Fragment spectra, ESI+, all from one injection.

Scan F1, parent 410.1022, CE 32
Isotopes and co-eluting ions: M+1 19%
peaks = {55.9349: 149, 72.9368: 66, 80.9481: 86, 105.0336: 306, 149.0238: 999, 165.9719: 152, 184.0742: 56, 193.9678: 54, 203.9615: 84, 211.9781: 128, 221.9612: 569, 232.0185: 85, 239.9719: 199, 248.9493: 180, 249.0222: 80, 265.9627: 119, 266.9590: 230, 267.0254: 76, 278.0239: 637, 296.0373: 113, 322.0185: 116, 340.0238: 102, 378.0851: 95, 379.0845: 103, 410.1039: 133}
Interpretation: Tentative formulas, best first: C17H20N3O7S+, score 0.31. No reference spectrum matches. It comes off at 14.4 min.

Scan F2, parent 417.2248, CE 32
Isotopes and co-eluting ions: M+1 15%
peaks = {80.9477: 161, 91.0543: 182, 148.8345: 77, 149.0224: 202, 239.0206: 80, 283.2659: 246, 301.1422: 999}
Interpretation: Best ion formula, uncertain: C22H34NaO6+. This scan alone may not settle the call. It comes off at 14.4 min.
Peak assignments: 301.1422: C16H22NaO4+ (loss of C6H12O2); 91.0543: C7H7+

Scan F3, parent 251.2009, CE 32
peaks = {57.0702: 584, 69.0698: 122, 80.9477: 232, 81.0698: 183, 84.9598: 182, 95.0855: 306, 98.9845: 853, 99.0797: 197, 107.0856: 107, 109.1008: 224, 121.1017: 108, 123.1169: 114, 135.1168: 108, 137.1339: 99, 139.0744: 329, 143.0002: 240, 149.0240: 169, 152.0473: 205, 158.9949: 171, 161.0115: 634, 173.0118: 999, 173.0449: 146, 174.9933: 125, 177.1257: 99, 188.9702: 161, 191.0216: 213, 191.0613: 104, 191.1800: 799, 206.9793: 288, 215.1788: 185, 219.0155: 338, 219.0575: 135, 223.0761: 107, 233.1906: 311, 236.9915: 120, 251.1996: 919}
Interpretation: Best ion formula, uncertain: C16H27O2+. Another ion of the same compound would help confirm this. Much of the strong signal is not assigned to this ion. The spectrum may be mixed. It comes off at 14.4 min.

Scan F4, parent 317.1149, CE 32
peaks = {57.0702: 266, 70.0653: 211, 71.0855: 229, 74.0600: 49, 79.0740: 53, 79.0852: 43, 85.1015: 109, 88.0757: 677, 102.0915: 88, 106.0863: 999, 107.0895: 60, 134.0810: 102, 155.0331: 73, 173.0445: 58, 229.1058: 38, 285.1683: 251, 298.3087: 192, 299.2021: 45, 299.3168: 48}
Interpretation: Small ions: 134.0810 C5H12NO3+, 106.0863 C4H12NO2+, 102.0915 C5H12NO+, 88.0757 C4H10NO+, 85.1015 C6H13+, 71.0855 C5H11+, 70.0653 C4H8N+, 57.0702 C4H9+. Possible markers: 70.0653 (proline immonium). Formula: undetermined. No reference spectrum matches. The spectrum may be mixed. It comes off at 14.4 min.

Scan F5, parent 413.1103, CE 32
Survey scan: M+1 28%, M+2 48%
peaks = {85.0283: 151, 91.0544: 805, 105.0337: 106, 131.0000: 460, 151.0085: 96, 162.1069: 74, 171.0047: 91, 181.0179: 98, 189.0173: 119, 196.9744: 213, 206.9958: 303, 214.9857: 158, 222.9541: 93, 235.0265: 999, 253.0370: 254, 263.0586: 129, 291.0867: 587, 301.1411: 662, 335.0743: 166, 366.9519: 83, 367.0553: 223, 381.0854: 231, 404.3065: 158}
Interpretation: Mass differences fit CH4O to 381.0854. Small ions: 91.0544 C7H7+, 85.0283 C4H5O2+. Possible markers: 91.0544 (benzyl or tropylium). Formula: undetermined. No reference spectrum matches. It comes off at 14.4 min.

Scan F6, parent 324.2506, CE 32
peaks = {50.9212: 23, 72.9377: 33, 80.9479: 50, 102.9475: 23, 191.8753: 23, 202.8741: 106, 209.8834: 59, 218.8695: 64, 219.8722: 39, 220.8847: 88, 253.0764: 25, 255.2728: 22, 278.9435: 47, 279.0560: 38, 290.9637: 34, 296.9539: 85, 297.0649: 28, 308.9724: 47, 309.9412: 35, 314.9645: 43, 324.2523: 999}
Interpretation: Ion formula C17H35NNaO3+; adduct and structure open. Another ion of the same compound would help confirm this. The spectrum may be mixed. It comes off at 14.4 min.

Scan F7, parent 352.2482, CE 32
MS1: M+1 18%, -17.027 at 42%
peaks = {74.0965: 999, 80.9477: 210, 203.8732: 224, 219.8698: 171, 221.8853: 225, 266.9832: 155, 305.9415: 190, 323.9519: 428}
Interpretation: Best ion formula, uncertain: C20H34NO4+. It comes off at 14.4 min.

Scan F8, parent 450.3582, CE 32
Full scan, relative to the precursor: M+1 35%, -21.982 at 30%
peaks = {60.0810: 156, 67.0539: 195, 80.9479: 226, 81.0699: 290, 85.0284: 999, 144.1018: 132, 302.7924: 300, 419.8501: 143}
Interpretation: Small ions: 144.1018 C7H14NO2+, 85.0284 C4H5O2+, 81.0699 C6H9+, 67.0539 C5H7+, 60.0810 C3H10N+. Possible markers: 85.0284 (the acylcarnitine marker). Formula: undetermined. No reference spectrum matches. It comes off at 14.4 min.

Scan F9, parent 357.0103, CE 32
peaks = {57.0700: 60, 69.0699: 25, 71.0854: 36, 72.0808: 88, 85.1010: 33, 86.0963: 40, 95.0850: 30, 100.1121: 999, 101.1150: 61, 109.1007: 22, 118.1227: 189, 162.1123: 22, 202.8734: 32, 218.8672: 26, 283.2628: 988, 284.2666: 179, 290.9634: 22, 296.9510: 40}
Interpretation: Reads as inorganic or metal-containing ion. This scan alone may not settle the call. The spectrum may be mixed. It comes off at 14.4 min.

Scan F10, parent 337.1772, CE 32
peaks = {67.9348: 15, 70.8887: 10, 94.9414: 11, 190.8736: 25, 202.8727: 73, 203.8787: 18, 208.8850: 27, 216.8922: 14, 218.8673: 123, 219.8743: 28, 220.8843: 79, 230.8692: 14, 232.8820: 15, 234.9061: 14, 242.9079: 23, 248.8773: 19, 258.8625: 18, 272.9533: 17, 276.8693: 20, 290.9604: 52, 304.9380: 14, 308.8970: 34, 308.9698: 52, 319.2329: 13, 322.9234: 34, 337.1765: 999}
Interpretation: Best ion formula, uncertain: C17H30KO4+. Another ion of the same compound would help confirm this. The spectrum may be mixed. It comes off at 14.5 min.

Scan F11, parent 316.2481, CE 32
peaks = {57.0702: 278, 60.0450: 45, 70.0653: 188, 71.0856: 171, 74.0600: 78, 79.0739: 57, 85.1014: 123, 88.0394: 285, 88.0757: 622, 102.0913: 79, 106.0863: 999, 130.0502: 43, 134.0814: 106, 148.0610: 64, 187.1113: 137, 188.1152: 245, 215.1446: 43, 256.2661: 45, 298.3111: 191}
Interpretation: Best ion formula, uncertain: C17H34NO4+. The spectrum may be mixed. It comes off at 14.5 min.
Peak assignments: 148.0610: C5H10NO4+ (loss of C12H24); 134.0814: C5H12NO3+ (loss of C12H22O); 130.0502: C5H8NO3+ (loss of C12H26O); 106.0863: C4H12NO2+; 102.0913: C5H12NO+; 88.0757: C4H10NO+; 88.0394: C3H6NO2+; 85.1014: C6H13+; 74.0600: C3H8NO+; 71.0856: C5H11+; 70.0653: C4H8N+; 60.0450: C2H6NO+; 57.0702: C4H9+

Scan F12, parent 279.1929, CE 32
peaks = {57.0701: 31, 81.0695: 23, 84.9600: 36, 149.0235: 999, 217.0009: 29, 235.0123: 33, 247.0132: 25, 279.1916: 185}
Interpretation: Ion formula C15H28NaO3+; adduct and structure open. Another ion of the same compound would help confirm this. The spectrum may be mixed. It comes off at 14.5 min.

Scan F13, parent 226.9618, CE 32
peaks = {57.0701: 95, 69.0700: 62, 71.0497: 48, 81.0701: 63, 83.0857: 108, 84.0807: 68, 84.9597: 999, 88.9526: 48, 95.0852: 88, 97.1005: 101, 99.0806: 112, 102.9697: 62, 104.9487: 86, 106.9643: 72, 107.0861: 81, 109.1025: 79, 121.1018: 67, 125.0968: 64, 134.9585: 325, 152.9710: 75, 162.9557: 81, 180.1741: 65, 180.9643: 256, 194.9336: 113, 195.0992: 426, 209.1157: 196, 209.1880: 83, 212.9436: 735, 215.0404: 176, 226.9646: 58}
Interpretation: Formula: undetermined. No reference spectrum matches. The spectrum may be mixed. It comes off at 14.5 min.

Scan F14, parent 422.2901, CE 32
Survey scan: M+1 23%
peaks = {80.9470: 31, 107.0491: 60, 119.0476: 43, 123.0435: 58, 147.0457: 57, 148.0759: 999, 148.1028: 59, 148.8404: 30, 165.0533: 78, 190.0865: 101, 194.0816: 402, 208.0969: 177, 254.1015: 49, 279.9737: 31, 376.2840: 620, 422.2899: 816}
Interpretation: Tentatively CCCCCCCCCCCCOC(=O)CCNC(Cc1ccc(O)cc1)C(=O)O or a related isomer (C24H39NO5, [M+H]+). It comes off at 14.5 min.
Peak assignments: 422.2899: C24H40NO5+ precursor; 376.2840: C23H38NO3+ (loss of CH2O2); 208.0969: C11H14NO3+; 194.0816: C10H12NO3+; 190.0865: C11H12NO2+; 148.0759: C9H10NO+; 123.0435: C7H7O2+; 107.0491: C7H7O+
Chance of each structure for C24H39NO5 [M+H]+: CCCCCCCCCCCCOC(=O)CCNC(Cc1ccc(O)cc1)C(=O)O: 0.67; other: 0.33

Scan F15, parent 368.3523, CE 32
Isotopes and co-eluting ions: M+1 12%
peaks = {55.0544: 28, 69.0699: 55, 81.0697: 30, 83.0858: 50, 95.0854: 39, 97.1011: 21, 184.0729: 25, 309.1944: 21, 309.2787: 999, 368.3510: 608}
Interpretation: Tentatively the lipid FA 18:1 ester of choline (C23H46NO2, [M]+). It comes off at 14.5 min.
Peak assignments: 368.3510: C23H46NO2+ precursor; 309.2787: C20H37O2+ (loss of C3H9N); 83.0858: C6H11+; 69.0699: C5H9+

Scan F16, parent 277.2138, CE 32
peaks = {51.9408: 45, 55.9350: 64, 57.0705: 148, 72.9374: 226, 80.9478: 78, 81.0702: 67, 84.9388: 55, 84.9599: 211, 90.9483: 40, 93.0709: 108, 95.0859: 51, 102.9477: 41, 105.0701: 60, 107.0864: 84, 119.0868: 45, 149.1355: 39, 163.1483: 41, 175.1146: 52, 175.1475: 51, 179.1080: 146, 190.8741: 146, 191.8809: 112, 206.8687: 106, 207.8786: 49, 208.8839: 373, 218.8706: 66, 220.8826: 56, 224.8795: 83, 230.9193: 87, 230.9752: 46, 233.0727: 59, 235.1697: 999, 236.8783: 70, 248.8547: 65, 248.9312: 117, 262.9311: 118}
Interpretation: Best ion formula, uncertain: C18H29O2+. The spectrum may be mixed. It comes off at 14.5 min.

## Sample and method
Instrument: Thermo Q Exactive HF-X Orbitrap
Sample metadata: run type: pooled QC; chromatography: Reversed phase; Acquity UPLC HSS T3 C18 (100 x 2.1mm, 1.8um); material: Seminal plasma
Study: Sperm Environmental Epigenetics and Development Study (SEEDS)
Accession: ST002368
